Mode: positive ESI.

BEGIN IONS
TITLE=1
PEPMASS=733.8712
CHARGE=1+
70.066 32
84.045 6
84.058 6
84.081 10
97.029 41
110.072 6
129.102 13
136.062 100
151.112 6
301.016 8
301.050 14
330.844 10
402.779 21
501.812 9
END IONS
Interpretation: Fragments with one fitting formula: 151.112 C10H15O+, 84.081 C5H10N+, 70.066 C4H8N+. No confident formula. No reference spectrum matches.

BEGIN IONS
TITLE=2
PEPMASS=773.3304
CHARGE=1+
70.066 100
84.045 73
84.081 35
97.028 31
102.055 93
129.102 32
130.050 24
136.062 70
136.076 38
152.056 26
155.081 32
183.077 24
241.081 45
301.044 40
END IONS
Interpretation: Fragments with one fitting formula: 136.076 C8H10NO+, 130.050 C5H8NO3+, 102.055 C4H8NO2+, 84.081 C5H10N+, 84.045 C4H6NO+, 70.066 C4H8N+. No confident formula. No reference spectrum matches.

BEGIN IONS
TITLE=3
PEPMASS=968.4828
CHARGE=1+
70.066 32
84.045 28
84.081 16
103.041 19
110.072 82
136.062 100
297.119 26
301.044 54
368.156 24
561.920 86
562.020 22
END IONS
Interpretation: Fragments with one fitting formula: 136.062 C5H6N5+, 84.081 C5H10N+, 70.066 C4H8N+. No confident formula. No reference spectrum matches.

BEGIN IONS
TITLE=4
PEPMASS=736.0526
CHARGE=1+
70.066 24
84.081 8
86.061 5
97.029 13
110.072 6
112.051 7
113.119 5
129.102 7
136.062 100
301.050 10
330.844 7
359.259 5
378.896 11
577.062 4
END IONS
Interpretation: Fragments with one fitting formula: 97.029 C5H5O2+, 84.081 C5H10N+, 70.066 C4H8N+. No confident formula. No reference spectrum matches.

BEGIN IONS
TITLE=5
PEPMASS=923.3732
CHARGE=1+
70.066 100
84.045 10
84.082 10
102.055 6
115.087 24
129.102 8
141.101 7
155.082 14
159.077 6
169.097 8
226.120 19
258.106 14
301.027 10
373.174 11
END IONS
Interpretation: Fragments with one fitting formula: 155.082 C7H11N2O2+, 115.087 C5H11N2O+, 102.055 C4H8NO2+, 70.066 C4H8N+. No confident formula. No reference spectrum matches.

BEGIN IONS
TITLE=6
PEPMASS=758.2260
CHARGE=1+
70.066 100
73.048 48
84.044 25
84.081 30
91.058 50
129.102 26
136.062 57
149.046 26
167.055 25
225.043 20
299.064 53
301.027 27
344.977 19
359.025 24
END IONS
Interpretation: Fragments with one fitting formula: 84.081 C5H10N+, 84.044 C4H6NO+, 70.066 C4H8N+. No confident formula. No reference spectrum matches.

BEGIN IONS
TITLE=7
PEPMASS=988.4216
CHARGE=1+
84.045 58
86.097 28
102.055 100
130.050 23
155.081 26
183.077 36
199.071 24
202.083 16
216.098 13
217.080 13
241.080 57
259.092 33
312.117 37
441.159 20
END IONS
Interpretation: Fragments with one fitting formula: 130.050 C5H8NO3+, 102.055 C4H8NO2+, 86.097 C5H12N+, 84.045 C4H6NO+. No confident formula. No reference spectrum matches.

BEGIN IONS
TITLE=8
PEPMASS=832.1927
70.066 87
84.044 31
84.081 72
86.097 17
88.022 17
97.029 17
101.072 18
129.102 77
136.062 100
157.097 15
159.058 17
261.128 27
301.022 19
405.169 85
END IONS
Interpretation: Fragments with one fitting formula: 101.072 C4H9N2O+, 97.029 C5H5O2+, 86.097 C5H12N+, 84.081 C5H10N+, 84.044 C4H6NO+, 70.066 C4H8N+. No confident formula. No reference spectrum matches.

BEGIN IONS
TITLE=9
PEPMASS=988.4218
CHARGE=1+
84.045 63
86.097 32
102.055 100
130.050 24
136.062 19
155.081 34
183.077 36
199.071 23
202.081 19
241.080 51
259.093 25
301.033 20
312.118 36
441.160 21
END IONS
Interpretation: Fragments with one fitting formula: 130.050 C5H8NO3+, 102.055 C4H8NO2+, 86.097 C5H12N+, 84.045 C4H6NO+. No confident formula. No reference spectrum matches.

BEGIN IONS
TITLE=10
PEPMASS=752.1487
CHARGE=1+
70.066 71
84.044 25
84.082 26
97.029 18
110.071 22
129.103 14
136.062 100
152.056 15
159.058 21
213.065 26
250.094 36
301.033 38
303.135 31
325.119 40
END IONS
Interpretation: Tentatively 3'-dephospho-acetyl-coenzyme A, CC(=O)SCCNC(=O)CCNC(=O)C(O)C(C)(C)COP(=O)(O)OP(=O)(O)OCC1OC(n2cnc3c(N)ncnc32)C(O)C1O (C23H37N7O14P2S, [M+Na]+). Likely class: Fatty Acyls. Another ion of the same compound would help confirm this. Confidence 0.68.
Fragment ions: 152.056: C4H10NO5+; 136.062: C5H6N5+; 110.071: C5H8N3+; 97.029: C5H5O2+; 84.082: C5H10N+; 84.044: C4H6NO+; 70.066: C4H8N+

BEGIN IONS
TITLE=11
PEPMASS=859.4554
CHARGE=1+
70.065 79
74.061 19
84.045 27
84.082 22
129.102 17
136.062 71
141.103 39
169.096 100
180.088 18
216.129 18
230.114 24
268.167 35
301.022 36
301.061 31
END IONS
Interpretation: Fragments with one fitting formula: 74.061 C3H8NO+, 70.065 C4H8N+. No confident formula. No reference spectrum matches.

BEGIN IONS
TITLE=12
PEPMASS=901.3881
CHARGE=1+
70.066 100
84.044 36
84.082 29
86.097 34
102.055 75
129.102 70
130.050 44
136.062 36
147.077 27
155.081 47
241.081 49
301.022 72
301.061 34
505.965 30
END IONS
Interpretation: Fragments with one fitting formula: 147.077 C5H11N2O3+, 130.050 C5H8NO3+, 102.055 C4H8NO2+, 86.097 C5H12N+, 84.044 C4H6NO+, 70.066 C4H8N+. No confident formula. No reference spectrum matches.

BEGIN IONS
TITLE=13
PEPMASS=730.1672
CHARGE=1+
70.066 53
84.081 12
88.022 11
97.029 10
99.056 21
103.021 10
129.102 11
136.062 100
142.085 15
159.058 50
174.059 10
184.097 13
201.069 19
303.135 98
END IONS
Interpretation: [M+H]+ of C23H37N7O14P2S, probably 3'-dephospho-acetyl-coenzyme A, CC(=O)SCCNC(=O)CCNC(=O)C(O)C(C)(C)COP(=O)(O)OP(=O)(O)OCC1OC(n2cnc3c(N)ncnc32)C(O)C1O. Likely class: Fatty Acyls. Confidence 0.71.
Candidates for C23H37N7O14P2S [M+H]+, with the chance of each: 3'-dephospho-acetyl-coenzyme A, CC(=O)SCCNC(=O)CCNC(=O)C(O)C(C)(C)COP(=O)(O)OP(=O)(O)OCC1OC(n2cnc3c(N)ncnc32)C(O)C1O 71%; none of these 29%
Fragment ions: 136.062: C5H6N5+ protonated adenine; 103.021: C4H7OS+ (*CCSC(C)=O); 99.056: C4H7N2O+; 97.029: C5H5O2+; 88.022: C3H6NS+; 84.081: C5H10N+; 70.066: C4H8N+

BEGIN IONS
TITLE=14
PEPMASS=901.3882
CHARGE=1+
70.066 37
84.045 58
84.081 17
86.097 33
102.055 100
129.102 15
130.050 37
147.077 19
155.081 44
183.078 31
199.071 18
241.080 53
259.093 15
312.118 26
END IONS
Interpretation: Fragments with one fitting formula: 147.077 C5H11N2O3+, 130.050 C5H8NO3+, 102.055 C4H8NO2+, 86.097 C5H12N+, 84.081 C5H10N+, 84.045 C4H6NO+, 70.066 C4H8N+. No confident formula. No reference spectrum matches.

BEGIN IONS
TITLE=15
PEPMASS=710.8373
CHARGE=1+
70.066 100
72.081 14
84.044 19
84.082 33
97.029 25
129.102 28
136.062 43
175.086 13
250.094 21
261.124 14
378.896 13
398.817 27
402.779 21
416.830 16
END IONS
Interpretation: Fragments with one fitting formula: 97.029 C5H5O2+, 84.044 C4H6NO+, 72.081 C4H10N+, 70.066 C4H8N+. No confident formula. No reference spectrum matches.

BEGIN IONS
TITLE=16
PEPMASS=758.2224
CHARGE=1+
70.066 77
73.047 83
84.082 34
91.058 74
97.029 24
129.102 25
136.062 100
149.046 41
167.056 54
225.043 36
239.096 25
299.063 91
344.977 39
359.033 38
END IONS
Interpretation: Fragments with one fitting formula: 136.062 C5H6N5+, 97.029 C5H5O2+, 70.066 C4H8N+. No confident formula. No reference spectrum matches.

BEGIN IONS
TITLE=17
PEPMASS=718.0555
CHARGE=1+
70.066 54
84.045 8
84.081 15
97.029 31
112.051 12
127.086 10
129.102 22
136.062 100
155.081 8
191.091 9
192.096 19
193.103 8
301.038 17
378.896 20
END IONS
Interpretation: Fragments with one fitting formula: 97.029 C5H5O2+, 84.081 C5H10N+, 70.066 C4H8N+. No confident formula. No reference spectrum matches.

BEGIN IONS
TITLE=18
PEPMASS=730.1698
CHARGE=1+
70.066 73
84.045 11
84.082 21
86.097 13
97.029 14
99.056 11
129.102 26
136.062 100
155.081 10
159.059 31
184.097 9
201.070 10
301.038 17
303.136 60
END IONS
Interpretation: Tentatively 3'-dephospho-acetyl-coenzyme A, CC(=O)SCCNC(=O)CCNC(=O)C(O)C(C)(C)COP(=O)(O)OP(=O)(O)OCC1OC(n2cnc3c(N)ncnc32)C(O)C1O (C23H37N7O14P2S, [M+H]+). Likely class: Fatty Acyls. A better scan would help confirm this. Confidence 0.62.
Candidates for C23H37N7O14P2S [M+H]+, with the chance of each: 3'-dephospho-acetyl-coenzyme A, CC(=O)SCCNC(=O)CCNC(=O)C(O)C(C)(C)COP(=O)(O)OP(=O)(O)OCC1OC(n2cnc3c(N)ncnc32)C(O)C1O 62%; none of these 38%
Fragment ions: 159.059: C6H11N2OS+; 136.062: C5H6N5+; 99.056: C4H7N2O+; 97.029: C5H5O2+; 86.097: C5H12N+; 84.082: C5H10N+; 84.045: C4H6NO+; 70.066: C4H8N+

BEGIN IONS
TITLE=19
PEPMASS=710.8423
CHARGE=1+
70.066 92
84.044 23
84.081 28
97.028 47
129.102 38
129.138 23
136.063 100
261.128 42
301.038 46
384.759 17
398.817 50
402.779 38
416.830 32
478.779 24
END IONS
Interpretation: Fragments with one fitting formula: 129.138 C7H17N2+, 84.081 C5H10N+, 84.044 C4H6NO+, 70.066 C4H8N+. No confident formula. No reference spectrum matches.

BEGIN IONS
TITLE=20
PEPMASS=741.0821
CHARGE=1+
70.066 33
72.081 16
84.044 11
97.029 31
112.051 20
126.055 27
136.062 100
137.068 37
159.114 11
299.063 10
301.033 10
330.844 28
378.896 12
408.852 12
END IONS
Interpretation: Fragments with one fitting formula: 97.029 C5H5O2+, 84.044 C4H6NO+, 72.081 C4H10N+, 70.066 C4H8N+. No confident formula. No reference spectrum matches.

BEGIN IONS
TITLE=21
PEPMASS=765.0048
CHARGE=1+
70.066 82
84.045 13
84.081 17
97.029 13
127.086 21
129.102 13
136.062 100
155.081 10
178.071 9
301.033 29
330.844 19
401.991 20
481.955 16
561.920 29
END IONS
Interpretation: Fragments with one fitting formula: 97.029 C5H5O2+, 84.081 C5H10N+, 70.066 C4H8N+. No confident formula. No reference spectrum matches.

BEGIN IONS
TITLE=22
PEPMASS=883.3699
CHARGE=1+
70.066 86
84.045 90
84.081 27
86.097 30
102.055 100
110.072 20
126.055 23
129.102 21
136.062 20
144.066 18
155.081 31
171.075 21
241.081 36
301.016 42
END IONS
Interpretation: Fragments with one fitting formula: 144.066 C6H10NO3+, 102.055 C4H8NO2+, 86.097 C5H12N+, 84.081 C5H10N+, 84.045 C4H6NO+, 70.066 C4H8N+. No confident formula. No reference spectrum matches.

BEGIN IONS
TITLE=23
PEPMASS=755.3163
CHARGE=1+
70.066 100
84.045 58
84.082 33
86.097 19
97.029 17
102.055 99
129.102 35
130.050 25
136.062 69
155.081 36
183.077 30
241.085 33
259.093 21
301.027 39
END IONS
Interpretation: Fragments with one fitting formula: 136.062 C5H6N5+, 130.050 C5H8NO3+, 102.055 C4H8NO2+, 97.029 C5H5O2+, 86.097 C5H12N+, 84.045 C4H6NO+, 70.066 C4H8N+. No confident formula. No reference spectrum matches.

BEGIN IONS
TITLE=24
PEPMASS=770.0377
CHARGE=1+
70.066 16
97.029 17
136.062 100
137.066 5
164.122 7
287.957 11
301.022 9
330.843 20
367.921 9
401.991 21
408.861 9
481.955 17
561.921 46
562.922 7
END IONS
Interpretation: Fragments with one fitting formula: 97.029 C5H5O2+, 70.066 C4H8N+. No confident formula. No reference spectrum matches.

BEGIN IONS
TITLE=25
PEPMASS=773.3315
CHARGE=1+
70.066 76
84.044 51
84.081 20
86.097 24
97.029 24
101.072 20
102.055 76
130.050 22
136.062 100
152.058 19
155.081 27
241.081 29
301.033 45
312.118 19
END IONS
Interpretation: Fragments with one fitting formula: 130.050 C5H8NO3+, 102.055 C4H8NO2+, 101.072 C4H9N2O+, 97.029 C5H5O2+, 86.097 C5H12N+, 84.081 C5H10N+, 84.044 C4H6NO+, 70.066 C4H8N+. No confident formula. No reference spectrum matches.

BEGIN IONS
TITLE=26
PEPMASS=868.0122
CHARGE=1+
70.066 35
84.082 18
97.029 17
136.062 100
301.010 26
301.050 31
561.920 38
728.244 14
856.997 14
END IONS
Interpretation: Fragments with one fitting formula: 136.062 C5H6N5+, 97.029 C5H5O2+, 70.066 C4H8N+. No confident formula. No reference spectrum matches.

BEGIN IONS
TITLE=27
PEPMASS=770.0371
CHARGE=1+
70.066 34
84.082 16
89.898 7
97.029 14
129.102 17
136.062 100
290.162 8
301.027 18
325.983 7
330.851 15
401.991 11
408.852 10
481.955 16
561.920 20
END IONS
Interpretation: Fragments with one fitting formula: 97.029 C5H5O2+, 70.066 C4H8N+. No confident formula. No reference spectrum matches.

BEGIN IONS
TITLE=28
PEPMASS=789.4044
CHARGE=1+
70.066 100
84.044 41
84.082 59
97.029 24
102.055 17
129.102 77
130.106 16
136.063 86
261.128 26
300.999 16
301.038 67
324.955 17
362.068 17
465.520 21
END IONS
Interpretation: Fragments with one fitting formula: 102.055 C4H8NO2+, 97.029 C5H5O2+, 84.044 C4H6NO+, 70.066 C4H8N+. No confident formula. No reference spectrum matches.

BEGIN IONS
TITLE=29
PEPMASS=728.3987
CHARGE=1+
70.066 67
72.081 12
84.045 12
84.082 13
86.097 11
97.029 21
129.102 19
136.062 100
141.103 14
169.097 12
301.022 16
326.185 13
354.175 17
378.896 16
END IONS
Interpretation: Fragments with one fitting formula: 97.029 C5H5O2+, 86.097 C5H12N+, 72.081 C4H10N+, 70.066 C4H8N+. No confident formula. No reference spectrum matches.

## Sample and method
Organism listed for the study: Rattus norvegicus
MS platform: Thermo Q Exactive HF-X Orbitrap
Preparation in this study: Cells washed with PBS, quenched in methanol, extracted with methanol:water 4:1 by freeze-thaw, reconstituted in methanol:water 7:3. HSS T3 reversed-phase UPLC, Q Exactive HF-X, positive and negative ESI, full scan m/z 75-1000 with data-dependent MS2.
Method: positive ion mode, reversed phase HSS T3
Sample metadata: material: Rat H9C2 cell line; chromatography: Reversed phase; ACQUITY UPLC HSS T3 (100 x 2.1mm,1.8um)
Data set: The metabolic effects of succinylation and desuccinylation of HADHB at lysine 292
